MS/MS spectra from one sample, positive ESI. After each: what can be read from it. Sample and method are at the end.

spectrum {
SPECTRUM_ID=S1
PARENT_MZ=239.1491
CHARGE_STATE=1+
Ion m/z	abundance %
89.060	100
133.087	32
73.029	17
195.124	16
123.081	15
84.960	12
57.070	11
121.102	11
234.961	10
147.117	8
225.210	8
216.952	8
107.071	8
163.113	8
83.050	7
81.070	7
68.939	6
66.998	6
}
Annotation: [M+H]+ of C10H22O6, probably pentaethylene glycol, OCCOCCOCCOCCOCCO. Confidence 0.81. It comes off at 120 s.
Chance of each structure for C10H22O6 [M+H]+: pentaethylene glycol, OCCOCCOCCOCCOCCO (0.81); none of these (0.19)
Peak formulas, by exact mass: 195.124: C8H19O5+ (C2H4O lost); 133.087: C6H13O3+ from *CCOCCOCCO; 123.081: C8H11O+ (C2H12O5 lost); 121.102: C9H13+ (CH10O6 lost); 107.071: C4H11O3+ from *OCCOCCO; 89.060: C4H9O2+ from *CCOCCO; 83.050: C5H7O+ (C5H16O5 lost); 81.070: C6H9+ (C4H14O6 lost); 73.029: C3H5O2+ (C7H18O4 lost); 57.070: C4H9+ (C6H14O6 lost)

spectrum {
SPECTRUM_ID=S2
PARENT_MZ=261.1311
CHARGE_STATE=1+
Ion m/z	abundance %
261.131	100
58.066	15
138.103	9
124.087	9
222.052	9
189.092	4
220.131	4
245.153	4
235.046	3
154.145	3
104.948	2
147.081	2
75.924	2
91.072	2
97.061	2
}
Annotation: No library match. No formula scored well. Small ions: 124.087 C6H10N3+, 58.066 C3H8N+. It comes off at 494 s.

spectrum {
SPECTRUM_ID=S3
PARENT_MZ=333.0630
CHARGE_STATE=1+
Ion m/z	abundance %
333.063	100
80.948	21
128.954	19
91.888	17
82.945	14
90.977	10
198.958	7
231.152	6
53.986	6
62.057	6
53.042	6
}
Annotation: Composition C12H14N4NaO4S+; not identified further. This ion alone may not settle the call. It comes off at 202 s.

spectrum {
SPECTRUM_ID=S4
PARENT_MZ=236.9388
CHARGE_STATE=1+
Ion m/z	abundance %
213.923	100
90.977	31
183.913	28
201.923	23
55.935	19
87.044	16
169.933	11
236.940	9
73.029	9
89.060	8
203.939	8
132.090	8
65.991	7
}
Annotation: Reads as inorganic or metal-containing ion. Confidence 0.80. It comes off at 540 s.

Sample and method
MS platform: Q Exactive
Sample metadata: run type: blank
Data set: Mono-Colonized GF Reporter Mice
Tags: Germ-free, Mouse
